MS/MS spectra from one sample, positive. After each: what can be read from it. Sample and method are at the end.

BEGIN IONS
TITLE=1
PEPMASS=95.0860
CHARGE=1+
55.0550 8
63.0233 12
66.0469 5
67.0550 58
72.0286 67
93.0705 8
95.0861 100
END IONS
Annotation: Best ion formula, uncertain: C7H11+. Eluted at 1.2 min.

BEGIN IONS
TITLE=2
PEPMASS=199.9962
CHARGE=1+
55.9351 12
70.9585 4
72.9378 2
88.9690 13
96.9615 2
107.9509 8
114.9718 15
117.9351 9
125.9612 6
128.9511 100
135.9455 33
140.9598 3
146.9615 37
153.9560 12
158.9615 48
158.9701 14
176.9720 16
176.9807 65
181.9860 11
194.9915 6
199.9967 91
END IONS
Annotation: Likely inorganic or metal-containing ion. Confidence 0.80. Eluted at 1.1 min.

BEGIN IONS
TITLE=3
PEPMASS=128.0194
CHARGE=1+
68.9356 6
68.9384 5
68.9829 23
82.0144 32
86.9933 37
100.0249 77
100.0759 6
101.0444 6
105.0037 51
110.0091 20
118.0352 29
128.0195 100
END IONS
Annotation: Reads as magnesium adduct ion (MgC3H6NO3+). Confidence 0.73. Eluted at 1.1 min.

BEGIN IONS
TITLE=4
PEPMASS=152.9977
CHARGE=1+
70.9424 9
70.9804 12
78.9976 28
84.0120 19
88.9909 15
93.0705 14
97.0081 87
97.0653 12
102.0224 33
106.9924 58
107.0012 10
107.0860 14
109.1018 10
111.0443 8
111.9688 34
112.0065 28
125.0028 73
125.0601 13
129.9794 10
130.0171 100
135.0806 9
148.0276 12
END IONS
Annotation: Reads as aluminium adduct ion (AlC3H5NO3Na+). Confidence 0.57. Eluted at 1.1 min.

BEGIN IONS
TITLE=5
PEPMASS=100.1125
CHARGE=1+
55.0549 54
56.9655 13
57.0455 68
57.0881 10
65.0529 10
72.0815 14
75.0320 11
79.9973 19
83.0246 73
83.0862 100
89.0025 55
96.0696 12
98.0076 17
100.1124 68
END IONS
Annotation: Best ion formula, uncertain: C6H14N+. A better scan would help confirm this. Eluted at 1.3 min.

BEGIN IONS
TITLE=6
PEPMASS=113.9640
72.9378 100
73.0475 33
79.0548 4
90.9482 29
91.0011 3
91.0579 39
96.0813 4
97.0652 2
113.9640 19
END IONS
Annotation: Reads as iron adduct ion (FeC2H4NO+). Confidence 0.97. Eluted at 1.2 min.

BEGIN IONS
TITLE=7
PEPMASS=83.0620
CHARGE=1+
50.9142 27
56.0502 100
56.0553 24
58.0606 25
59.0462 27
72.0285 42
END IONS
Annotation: Neutral losses: HCN to 56.0502. Small ions: 56.0502 C3H6N+. Eluted at 1.1 min.

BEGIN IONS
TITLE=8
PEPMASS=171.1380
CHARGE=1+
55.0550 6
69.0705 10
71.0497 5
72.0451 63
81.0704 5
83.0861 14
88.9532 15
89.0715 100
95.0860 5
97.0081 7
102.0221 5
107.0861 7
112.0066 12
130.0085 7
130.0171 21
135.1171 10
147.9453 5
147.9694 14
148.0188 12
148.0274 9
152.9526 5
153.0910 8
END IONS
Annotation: Ion C10H19O2+, likely [M+H]+ of C10H18O2; structure open. Eluted at 1.2 min.

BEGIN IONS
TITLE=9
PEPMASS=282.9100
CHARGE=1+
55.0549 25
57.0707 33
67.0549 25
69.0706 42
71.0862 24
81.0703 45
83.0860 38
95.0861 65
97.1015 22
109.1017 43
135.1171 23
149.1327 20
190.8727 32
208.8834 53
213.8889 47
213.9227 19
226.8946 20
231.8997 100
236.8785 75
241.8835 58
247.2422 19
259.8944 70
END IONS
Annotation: Likely inorganic or metal-containing ion. Confidence 0.80. Eluted at 1.2 min.

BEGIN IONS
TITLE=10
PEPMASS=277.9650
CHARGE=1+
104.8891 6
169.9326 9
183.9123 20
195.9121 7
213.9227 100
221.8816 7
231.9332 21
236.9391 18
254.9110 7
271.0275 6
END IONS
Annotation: Likely inorganic or metal-containing ion. Confidence 0.80. Eluted at 1.1 min.

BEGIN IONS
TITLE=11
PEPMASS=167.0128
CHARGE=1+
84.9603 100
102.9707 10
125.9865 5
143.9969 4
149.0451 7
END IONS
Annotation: Reads as calcium adduct ion (CaC5H7N2O2+). Confidence 0.51. Eluted at 1.3 min.

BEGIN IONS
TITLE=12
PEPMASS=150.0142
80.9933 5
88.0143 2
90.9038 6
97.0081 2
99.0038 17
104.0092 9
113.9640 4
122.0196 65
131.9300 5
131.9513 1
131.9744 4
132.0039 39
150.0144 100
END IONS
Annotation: Neutral losses: H2O to 132.0039, CO to 122.0196, CH2O2 to 104.0092. Eluted at 1.2 min.

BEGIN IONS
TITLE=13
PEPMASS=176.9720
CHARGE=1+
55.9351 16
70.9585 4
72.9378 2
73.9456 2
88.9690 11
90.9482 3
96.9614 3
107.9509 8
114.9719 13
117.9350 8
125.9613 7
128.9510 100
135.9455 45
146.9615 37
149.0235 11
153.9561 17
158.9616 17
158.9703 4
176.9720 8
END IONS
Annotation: Likely inorganic or metal-containing ion. Confidence 0.80. Eluted at 1.1 min.

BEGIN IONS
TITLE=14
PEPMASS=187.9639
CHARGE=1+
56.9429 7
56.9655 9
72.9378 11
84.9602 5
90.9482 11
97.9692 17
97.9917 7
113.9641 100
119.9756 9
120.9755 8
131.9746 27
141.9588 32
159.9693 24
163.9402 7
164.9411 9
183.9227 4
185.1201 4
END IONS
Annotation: Likely inorganic or metal-containing ion. Confidence 0.80. Eluted at 1.2 min.

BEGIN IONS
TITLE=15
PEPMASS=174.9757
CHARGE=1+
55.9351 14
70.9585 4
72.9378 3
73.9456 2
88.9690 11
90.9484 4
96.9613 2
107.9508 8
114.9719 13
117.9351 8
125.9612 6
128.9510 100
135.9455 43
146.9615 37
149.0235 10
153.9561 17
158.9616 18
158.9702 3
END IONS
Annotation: Likely inorganic or metal-containing ion. Confidence 0.80. Eluted at 1.2 min.

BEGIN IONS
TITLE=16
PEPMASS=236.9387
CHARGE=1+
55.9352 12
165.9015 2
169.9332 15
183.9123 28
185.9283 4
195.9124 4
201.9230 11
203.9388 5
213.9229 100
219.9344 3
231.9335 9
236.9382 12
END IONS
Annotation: Likely inorganic or metal-containing ion. Confidence 0.80. Eluted at 1.3 min.

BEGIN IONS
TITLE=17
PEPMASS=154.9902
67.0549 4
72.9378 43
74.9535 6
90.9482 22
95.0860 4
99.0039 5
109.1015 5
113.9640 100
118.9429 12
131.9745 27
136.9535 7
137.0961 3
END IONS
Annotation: Likely inorganic or metal-containing ion. Confidence 0.80. Eluted at 1.2 min.

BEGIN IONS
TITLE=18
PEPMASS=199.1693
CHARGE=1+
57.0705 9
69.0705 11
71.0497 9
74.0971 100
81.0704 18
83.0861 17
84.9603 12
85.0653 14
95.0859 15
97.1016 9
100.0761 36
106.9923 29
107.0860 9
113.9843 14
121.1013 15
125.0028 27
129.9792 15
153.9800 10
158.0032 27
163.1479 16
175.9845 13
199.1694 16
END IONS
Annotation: Ion C12H23O2+, likely [M+H]+ of C12H22O2; structure open. Some main peaks are unassigned, so the spectrum may be mixed. Eluted at 1.2 min.

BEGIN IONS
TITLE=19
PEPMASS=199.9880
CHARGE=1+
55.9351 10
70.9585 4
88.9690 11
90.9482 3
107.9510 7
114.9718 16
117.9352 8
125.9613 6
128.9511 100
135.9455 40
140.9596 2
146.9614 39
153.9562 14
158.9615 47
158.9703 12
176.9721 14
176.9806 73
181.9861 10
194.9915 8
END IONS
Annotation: Likely inorganic or metal-containing ion. Confidence 0.80. Eluted at 1.3 min.

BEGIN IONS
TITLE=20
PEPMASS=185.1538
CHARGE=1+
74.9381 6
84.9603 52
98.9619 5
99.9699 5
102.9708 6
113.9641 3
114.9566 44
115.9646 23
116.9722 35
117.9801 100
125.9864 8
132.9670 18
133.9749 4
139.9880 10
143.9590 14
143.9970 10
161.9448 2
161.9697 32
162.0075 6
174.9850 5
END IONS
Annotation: Likely inorganic or metal-containing ion. Confidence 0.80. Eluted at 1.3 min.

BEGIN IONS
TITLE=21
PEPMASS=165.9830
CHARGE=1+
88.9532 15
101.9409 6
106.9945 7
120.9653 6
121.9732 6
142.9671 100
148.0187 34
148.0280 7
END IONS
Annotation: Likely inorganic or metal-containing ion. Confidence 0.80. Eluted at 1.3 min.

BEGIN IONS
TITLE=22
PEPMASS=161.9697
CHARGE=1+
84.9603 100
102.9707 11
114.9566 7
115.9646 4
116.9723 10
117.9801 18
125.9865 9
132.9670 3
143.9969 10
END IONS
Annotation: Likely inorganic or metal-containing ion. Confidence 0.80. Eluted at 1.1 min.

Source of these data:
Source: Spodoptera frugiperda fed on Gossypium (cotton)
MS platform: Q Exactive
Preparation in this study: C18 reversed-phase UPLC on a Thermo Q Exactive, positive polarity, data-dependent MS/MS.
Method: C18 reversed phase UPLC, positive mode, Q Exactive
Material: larval midgut content
Title: Massive Cotton pos gutcontent faeces
MassIVE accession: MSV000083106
